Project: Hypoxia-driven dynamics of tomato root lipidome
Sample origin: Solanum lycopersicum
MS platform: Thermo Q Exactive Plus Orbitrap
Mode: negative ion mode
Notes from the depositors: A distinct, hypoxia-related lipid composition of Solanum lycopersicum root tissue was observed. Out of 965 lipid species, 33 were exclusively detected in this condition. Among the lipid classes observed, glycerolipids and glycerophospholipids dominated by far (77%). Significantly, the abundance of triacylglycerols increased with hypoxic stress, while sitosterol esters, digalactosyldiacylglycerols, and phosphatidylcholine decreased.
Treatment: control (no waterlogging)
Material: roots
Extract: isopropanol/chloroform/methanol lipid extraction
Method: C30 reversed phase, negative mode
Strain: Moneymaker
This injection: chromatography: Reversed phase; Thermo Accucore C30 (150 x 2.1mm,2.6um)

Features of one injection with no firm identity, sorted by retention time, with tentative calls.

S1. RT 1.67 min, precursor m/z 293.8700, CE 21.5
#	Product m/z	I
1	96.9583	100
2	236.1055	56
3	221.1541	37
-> Reads as inorganic or metal-containing ion. A better scan would help confirm this. Confidence 0.78. The spectrum may be mixed.

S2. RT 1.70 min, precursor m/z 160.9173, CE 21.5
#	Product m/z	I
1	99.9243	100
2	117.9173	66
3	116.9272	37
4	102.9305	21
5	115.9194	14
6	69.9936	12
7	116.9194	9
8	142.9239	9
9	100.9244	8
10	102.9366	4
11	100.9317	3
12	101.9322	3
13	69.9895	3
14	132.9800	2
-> Reads as inorganic or metal-containing ion. Confidence 0.80. The spectrum may be mixed.

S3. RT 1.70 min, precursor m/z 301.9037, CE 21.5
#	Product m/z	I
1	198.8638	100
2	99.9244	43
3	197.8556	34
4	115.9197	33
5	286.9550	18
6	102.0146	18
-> Reads as inorganic or metal-containing ion. Confidence 0.80.

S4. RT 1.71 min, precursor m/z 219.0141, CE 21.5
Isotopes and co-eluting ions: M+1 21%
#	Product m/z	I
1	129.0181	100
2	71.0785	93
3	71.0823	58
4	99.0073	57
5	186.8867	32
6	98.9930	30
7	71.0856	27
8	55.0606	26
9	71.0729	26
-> Ion formula probably C7H7O8-. A better scan would help confirm this.

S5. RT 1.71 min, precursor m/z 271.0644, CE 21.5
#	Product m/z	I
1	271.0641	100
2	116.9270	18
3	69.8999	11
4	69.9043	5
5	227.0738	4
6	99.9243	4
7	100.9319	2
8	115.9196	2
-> Reads as inorganic or metal-containing ion. A better scan would help confirm this. Confidence 0.78.

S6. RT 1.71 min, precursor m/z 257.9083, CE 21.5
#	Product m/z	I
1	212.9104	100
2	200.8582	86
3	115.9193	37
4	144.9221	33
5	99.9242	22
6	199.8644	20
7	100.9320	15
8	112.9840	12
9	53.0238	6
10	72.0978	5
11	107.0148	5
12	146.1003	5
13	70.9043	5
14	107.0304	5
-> Reads as inorganic or metal-containing ion. Confidence 0.80.

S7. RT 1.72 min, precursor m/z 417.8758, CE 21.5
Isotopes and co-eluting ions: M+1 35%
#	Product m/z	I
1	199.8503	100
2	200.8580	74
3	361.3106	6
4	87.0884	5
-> Reads as inorganic or metal-containing ion. Confidence 0.65.

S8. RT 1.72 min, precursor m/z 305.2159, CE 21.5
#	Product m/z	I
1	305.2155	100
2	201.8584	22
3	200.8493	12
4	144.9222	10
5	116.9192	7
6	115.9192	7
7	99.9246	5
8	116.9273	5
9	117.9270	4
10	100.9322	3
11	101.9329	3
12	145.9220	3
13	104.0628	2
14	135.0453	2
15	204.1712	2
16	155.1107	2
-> Ion formula probably C16H33O3S-. The spectrum may be mixed.

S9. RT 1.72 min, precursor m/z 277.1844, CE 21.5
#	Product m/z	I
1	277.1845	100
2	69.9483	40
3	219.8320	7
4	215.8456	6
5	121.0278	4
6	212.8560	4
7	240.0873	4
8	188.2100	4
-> Ion formula probably C14H29O3S-. A better scan would help confirm this.

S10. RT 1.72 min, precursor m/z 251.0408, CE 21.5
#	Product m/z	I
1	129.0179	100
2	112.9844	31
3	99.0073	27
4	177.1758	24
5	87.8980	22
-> Ion formula probably C8H11O9-. A better scan would help confirm this.

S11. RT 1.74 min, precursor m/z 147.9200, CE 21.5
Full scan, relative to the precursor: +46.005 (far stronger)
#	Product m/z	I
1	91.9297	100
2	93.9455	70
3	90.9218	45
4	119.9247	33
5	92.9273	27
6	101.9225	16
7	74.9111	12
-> Reads as inorganic or metal-containing ion. Confidence 0.80.

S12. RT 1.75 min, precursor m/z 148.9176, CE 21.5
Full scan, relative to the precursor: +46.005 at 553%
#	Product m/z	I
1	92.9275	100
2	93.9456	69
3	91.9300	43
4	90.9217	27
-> Reads as inorganic or metal-containing ion. Confidence 0.80.

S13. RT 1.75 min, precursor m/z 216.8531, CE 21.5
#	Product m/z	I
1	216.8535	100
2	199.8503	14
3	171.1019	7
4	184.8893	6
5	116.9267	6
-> Reads as inorganic or metal-containing ion. Confidence 0.65.

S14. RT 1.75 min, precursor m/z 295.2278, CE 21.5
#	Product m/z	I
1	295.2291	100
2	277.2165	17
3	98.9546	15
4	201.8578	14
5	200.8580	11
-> A weak lead: FA 18:2;O, C18H32O3, [M-H]-. The spectrum may be mixed.

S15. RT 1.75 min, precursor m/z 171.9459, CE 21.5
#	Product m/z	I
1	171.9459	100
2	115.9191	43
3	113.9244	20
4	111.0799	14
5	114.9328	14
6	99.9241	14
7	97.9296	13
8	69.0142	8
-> Reads as inorganic or metal-containing ion. Confidence 0.80.

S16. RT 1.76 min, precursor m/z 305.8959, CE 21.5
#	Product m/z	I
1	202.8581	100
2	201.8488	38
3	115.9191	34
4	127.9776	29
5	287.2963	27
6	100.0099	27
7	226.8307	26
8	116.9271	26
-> Reads as inorganic or metal-containing ion. Confidence 0.65. The spectrum may be mixed.
